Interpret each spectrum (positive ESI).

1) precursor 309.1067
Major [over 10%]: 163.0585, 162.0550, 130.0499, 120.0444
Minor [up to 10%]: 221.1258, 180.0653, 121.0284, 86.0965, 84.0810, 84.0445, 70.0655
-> [M+H]+ of C14H16N2O6, probably 2-[(4-acetamidobenzoyl)amino]pentanedioic acid, CC(=O)Nc1ccc(C(=O)NC(CCC(=O)O)C(=O)O)cc1. It comes off at 95 s.
Candidates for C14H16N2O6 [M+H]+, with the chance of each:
2-[(4-acetamidobenzoyl)amino]pentanedioic acid, CC(=O)Nc1ccc(C(=O)NC(CCC(=O)O)C(=O)O)cc1, p=0.73
not listed, p=0.27
Peaks:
84.0810: C5H10N+
86.0965: C5H12N+
120.0444: C7H6NO+
121.0284: C7H5O2+
130.0499: C5H8NO3+
162.0550: C9H8NO2+

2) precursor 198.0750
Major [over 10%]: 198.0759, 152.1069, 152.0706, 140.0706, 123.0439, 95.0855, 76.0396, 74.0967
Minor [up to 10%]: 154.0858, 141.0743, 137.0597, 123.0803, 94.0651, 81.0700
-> Ion C9H12NO4+, likely [M+H]+ of C9H11NO4; structure open. It comes off at 100 s.
Peaks:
76.0396: C2H6NO2+
81.0700: C6H9+
94.0651: C6H8N+
95.0855: C7H11+
123.0439: C7H7O2+ (loss of C2H5NO2)
123.0803: C8H11O+ (loss of CHNO3)
137.0597: C8H9O2+ (loss of CH3NO2)
140.0706: C7H10NO2+ (loss of C2H2O2)
152.0706: C8H10NO2+ (loss of CH2O2)
154.0858: C8H12NO2+ (loss of CO2)
198.0759: C9H12NO4+ precursor

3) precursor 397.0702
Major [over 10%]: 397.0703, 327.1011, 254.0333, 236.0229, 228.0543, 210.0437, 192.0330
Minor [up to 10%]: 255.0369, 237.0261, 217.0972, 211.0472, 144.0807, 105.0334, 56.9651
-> Small ions: 144.0807 C10H10N+. Candidate ion formulas, none certain: C16H17N2O8S+ (score 0.37, explains 88%). It comes off at 91 s.

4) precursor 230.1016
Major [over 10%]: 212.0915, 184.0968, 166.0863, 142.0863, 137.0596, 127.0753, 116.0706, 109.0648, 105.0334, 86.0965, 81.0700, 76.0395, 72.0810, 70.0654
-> Tentatively the lipid FA 8:2;O2 amide of glycine (C10H15NO5, [M+H]+). It comes off at 89 s.
Peaks:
70.0654: C4H8N+
72.0810: C4H10N+
76.0395: C2H6NO2+
81.0700: C6H9+
86.0965: C5H12N+
105.0334: C7H5O+
109.0648: C7H9O+
116.0706: C5H10NO2+
127.0753: C7H11O2+
137.0596: C8H9O2+ (loss of C2H7NO3)
142.0863: C7H12NO2+ (loss of C3H4O3)
166.0863: C9H12NO2+ (loss of CH2O2 + H2O)
184.0968: C9H14NO3+ (loss of CH2O2)
212.0915: C10H14NO4+ (loss of H2O)

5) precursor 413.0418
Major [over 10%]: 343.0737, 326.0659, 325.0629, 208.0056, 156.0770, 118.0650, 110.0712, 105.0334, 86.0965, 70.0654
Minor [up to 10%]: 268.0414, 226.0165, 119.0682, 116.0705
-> Reads as iron adduct ion (FeC18H17N2O6+). It comes off at 93 s.

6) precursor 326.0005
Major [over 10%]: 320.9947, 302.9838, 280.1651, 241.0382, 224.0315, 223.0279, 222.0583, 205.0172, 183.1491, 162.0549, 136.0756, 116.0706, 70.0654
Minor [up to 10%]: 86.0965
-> Small ions: 116.0706 C5H10NO2+, 86.0965 C5H12N+, 70.0654 C4H8N+. It comes off at 99 s.

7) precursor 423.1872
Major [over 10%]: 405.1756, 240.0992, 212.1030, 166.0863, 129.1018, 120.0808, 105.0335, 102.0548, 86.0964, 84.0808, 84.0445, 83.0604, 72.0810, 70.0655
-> Ion C19H27N4O7+, likely [M+H]+ of C19H26N4O7; structure open. It comes off at 90 s.
Candidates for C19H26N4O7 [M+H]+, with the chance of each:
Gln-Glu-Phe, NC(=O)CCC(N)C(=O)NC(CCC(=O)O)C(=O)NC(Cc1ccccc1)C(=O)O, p=0.27
Glu-Gln-Phe, NC(=O)CCC(NC(=O)C(N)CCC(=O)O)C(=O)NC(Cc1ccccc1)C(=O)O, p=0.10
not listed, p=0.63
Peaks:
70.0655: C4H8N+
72.0810: C4H10N+
83.0604: C4H7N2+
84.0445: C4H6NO+
84.0808: C5H10N+
86.0964: C5H12N+
102.0548: C4H8NO2+
105.0335: C7H5O+
120.0808: C8H10N+
129.1018: C6H13N2O+
166.0863: C9H12NO2+
212.1030: C9H14N3O3+
405.1756: C19H25N4O6+ (loss of H2O)

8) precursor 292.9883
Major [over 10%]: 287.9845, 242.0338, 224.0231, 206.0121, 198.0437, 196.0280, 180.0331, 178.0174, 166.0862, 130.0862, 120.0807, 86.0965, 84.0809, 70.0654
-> Small ions: 86.0965 C5H12N+, 84.0809 C5H10N+, 70.0654 C4H8N+. It comes off at 84 s.

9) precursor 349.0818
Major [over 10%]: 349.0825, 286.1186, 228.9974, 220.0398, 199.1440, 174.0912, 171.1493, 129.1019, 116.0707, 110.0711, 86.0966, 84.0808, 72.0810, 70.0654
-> Losses from the precursor: C5H7NO3 to 220.0398. Small ions: 116.0707 C5H10NO2+, 110.0711 C5H8N3+, 86.0966 C5H12N+, 84.0808 C5H10N+, 72.0810 C4H10N+, 70.0654 C4H8N+. It comes off at 96 s.

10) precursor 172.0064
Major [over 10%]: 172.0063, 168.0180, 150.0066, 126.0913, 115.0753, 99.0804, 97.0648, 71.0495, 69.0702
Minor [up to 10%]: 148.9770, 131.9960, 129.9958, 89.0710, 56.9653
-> Losses from the precursor: C2H2O to 129.9958. It comes off at 88 s.

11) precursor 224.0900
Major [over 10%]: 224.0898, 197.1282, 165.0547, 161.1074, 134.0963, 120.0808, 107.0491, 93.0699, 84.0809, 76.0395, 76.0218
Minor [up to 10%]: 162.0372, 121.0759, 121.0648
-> Ion C11H14NO4+, likely [M+H]+ of C11H13NO4; structure open. This scan alone may not settle the call. It comes off at 81 s.
Candidates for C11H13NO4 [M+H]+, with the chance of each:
2-[3-(4-hydroxyphenyl)propanoylamino]acetic acid, O=C(O)CNC(=O)CCc1ccc(O)cc1, p=0.38
not listed, p=0.62
Peaks:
76.0395: C2H6NO2+
84.0809: C5H10N+
93.0699: C7H9+
107.0491: C7H7O+
120.0808: C8H10N+
121.0648: C8H9O+
134.0963: C9H12N+ (loss of C2H2O4)
165.0547: C9H9O3+ (loss of C2H5NO)
224.0898: C11H14NO4+ precursor

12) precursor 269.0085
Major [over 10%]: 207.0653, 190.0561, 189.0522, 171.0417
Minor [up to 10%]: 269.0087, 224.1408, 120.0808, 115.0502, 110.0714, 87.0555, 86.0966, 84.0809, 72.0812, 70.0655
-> Losses from the precursor: SO3 to 189.0522. Small ions: 115.0502 C4H7N2O2+. It comes off at 98 s.

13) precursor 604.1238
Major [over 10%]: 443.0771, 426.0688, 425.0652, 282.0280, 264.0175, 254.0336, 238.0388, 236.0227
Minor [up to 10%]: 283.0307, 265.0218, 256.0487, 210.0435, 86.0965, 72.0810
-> Small ions: 86.0965 C5H12N+, 72.0810 C4H10N+. It comes off at 94 s.

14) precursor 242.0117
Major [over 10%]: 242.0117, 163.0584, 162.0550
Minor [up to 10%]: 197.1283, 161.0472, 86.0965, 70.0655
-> Losses from the precursor: SO3 to 162.0550. Candidate ion formulas, none certain: C9H8NO5S+ (score 0.67, explains 47%). Top candidate: [M+H]+ of C9H7NO5S. It comes off at 97 s.

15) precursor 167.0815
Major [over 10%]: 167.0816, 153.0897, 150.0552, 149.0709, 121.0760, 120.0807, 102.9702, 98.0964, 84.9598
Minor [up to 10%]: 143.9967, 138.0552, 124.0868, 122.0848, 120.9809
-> Composition C8H11N2O2+; not identified further. It comes off at 85 s.

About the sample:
Organism or sample type: Mus musculus
MS platform: Q Exactive
Study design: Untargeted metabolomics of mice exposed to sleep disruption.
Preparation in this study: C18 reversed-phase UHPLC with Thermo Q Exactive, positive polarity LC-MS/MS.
Strain: C57BL/6N
Treatment: sleep disruption (group not specified)
Method: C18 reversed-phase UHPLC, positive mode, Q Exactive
Title: ONR MouseStudy
Keywords: Sleep disruption
